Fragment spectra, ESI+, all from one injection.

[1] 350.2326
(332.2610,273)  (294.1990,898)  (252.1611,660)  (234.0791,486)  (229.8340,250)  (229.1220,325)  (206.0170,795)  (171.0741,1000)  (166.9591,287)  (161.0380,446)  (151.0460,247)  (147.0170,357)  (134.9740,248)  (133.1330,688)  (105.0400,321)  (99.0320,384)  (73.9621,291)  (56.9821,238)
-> Ion formula probably C20H32NO4+. Some main peaks are unassigned, so the spectrum may be mixed. tR 32.3 min.

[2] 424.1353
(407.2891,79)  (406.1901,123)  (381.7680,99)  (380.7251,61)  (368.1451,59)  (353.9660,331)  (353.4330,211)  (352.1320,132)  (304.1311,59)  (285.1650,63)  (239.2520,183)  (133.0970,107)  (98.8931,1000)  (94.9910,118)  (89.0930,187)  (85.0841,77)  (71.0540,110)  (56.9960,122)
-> Not annotated. tR 32.3 min.

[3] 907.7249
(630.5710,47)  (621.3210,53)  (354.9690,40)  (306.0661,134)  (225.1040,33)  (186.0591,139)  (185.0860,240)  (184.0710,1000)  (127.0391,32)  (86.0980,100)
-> Ion formula probably C53H100N2O7P+. tR 32.5 min.

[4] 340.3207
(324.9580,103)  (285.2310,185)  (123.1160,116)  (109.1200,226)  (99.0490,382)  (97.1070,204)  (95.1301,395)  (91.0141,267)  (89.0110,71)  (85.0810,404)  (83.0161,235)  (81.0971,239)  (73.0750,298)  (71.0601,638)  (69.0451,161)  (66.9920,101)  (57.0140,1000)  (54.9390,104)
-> Unassigned. tR 32.4 min.

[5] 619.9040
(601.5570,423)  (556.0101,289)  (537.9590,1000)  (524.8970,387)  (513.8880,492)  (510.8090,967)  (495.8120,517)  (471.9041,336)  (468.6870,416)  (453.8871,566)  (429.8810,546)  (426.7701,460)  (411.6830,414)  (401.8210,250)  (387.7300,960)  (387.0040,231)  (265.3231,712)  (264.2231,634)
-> Reads as inorganic or metal-containing ion. (p = 0.65). tR 32.5 min.

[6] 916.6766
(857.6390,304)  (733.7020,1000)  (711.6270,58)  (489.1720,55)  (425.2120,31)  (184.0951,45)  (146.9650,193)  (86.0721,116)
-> Composition C52H96NNaO8P+; not identified further. Another ion of the same compound would help confirm this. tR 32.6 min.

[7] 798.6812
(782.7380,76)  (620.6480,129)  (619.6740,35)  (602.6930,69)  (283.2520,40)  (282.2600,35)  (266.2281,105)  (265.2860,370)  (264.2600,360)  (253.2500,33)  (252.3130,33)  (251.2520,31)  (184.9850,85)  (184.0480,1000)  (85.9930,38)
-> Composition C47H92NO8+; not identified further. A better scan would help confirm this. Some main peaks are unassigned, so the spectrum may be mixed. tR 32.3 min.

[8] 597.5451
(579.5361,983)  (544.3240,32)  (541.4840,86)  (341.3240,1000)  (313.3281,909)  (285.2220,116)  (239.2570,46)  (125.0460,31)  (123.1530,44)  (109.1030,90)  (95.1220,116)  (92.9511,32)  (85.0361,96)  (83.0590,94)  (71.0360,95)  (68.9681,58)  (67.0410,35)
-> Ion formula probably C37H73O5+. tR 32.5 min.

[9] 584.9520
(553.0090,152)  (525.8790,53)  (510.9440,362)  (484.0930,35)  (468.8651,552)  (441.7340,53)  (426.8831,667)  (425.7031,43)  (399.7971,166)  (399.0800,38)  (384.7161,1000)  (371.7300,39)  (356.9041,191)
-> Reads as inorganic or metal-containing ion. (p = 0.65). tR 32.4 min.

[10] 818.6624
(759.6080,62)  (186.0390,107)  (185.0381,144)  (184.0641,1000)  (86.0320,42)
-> A weak lead: PC 38:0, C46H92NO8P, [M+H]+. (p = 0.55). tR 32.4 min.

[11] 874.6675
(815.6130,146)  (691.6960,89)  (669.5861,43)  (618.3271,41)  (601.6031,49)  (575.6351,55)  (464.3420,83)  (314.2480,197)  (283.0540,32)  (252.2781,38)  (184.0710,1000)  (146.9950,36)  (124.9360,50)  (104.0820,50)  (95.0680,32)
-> Ion formula probably C52H93NO7P+. tR 32.6 min.

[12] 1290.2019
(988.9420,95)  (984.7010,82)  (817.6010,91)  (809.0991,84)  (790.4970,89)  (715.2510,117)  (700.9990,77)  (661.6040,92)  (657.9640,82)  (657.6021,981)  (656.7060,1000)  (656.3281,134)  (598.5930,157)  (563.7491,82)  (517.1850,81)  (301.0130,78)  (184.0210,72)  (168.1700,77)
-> Ion formula probably C82H158N2NaO6+. Another ion of the same compound would help confirm this. Some main peaks are unassigned, so the spectrum may be mixed. tR 32.3 min.

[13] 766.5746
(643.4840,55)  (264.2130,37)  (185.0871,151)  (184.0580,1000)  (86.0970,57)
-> Ion formula probably C44H81NO7P+. tR 32.5 min.

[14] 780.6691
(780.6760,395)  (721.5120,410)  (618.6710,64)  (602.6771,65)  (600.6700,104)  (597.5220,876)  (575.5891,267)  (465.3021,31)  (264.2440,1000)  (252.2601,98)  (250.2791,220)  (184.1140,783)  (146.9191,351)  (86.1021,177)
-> Ion formula probably C47H90NO7+. A better scan would help confirm this. Some main peaks are unassigned, so the spectrum may be mixed. tR 32.2 min.

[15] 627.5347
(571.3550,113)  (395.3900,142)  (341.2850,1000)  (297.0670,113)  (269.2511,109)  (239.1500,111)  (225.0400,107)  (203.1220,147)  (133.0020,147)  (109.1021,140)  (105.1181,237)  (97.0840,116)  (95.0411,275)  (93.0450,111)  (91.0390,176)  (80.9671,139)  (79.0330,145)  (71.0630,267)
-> Unassigned. tR 32.2 min.

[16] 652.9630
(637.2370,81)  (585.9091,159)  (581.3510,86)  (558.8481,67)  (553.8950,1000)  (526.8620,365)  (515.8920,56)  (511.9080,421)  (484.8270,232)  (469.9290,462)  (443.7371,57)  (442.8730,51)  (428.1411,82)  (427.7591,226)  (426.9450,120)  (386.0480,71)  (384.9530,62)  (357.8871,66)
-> Reads as inorganic or metal-containing ion. (p = 0.65). tR 32.5 min.

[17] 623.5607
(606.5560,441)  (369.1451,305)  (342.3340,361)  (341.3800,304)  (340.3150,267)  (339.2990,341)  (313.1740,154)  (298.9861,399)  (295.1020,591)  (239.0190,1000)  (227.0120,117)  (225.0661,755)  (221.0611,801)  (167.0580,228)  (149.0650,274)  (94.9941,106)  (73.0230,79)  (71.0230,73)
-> Ion formula probably C39H75O5+. Another ion of the same compound would help confirm this. Some main peaks are unassigned, so the spectrum may be mixed. tR 32.5 min.

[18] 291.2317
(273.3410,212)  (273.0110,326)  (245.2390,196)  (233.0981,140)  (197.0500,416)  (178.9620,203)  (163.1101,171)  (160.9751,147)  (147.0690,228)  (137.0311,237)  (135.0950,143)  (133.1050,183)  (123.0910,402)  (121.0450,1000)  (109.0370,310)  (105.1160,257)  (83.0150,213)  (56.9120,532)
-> Ion formula probably C19H31O2+. A better scan would help confirm this. Some main peaks are unassigned, so the spectrum may be mixed. tR 32.3 min.

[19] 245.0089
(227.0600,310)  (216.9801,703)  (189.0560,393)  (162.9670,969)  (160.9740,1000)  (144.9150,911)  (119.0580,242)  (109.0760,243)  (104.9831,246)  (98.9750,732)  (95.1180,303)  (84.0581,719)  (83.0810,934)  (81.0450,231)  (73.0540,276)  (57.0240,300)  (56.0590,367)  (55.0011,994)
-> No annotation. tR 32.4 min.

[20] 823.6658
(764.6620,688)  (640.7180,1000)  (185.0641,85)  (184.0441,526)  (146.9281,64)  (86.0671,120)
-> Composition C46H93N2NaO6P+; not identified further. A better scan would help confirm this. tR 32.4 min.

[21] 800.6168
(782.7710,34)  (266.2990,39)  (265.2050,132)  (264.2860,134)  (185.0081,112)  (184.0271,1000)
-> Ion formula probably C45H87NO8P+. (p = 0.53). tR 32.4 min.

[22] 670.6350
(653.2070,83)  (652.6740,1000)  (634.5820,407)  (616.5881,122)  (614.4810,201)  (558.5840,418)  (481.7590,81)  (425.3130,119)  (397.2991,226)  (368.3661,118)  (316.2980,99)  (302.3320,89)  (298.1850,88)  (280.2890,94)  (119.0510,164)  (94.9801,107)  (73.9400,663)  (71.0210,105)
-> Fragment formulas: 616.5881 C37H78NO5+, 316.2980 C22H38N+. Ion formula probably C41H84NO5+. tR 32.3 min.

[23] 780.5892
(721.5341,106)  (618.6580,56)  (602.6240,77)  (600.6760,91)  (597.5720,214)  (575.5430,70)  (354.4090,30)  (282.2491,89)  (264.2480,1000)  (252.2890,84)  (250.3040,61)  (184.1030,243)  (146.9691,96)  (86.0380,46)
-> Ion formula probably C45H83NO7P+. A better scan would help confirm this. Some main peaks are unassigned, so the spectrum may be mixed. tR 32.3 min.

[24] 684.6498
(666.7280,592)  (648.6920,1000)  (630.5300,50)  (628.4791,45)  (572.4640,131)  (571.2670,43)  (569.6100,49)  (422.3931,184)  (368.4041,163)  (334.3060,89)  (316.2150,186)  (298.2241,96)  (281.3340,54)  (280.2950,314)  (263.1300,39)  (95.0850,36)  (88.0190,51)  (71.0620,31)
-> Ion formula probably C42H86NO5+. Some main peaks are unassigned, so the spectrum may be mixed. tR 32.4 min.

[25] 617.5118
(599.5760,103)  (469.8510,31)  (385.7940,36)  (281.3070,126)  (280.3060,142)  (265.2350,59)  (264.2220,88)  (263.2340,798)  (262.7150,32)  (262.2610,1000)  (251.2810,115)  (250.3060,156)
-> Ion formula probably C37H70NaO5+. Another ion of the same compound would help confirm this. tR 32.3 min.

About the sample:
Organism: Homo sapiens
Mass spectrometer: Orbitrap Eclipse
Study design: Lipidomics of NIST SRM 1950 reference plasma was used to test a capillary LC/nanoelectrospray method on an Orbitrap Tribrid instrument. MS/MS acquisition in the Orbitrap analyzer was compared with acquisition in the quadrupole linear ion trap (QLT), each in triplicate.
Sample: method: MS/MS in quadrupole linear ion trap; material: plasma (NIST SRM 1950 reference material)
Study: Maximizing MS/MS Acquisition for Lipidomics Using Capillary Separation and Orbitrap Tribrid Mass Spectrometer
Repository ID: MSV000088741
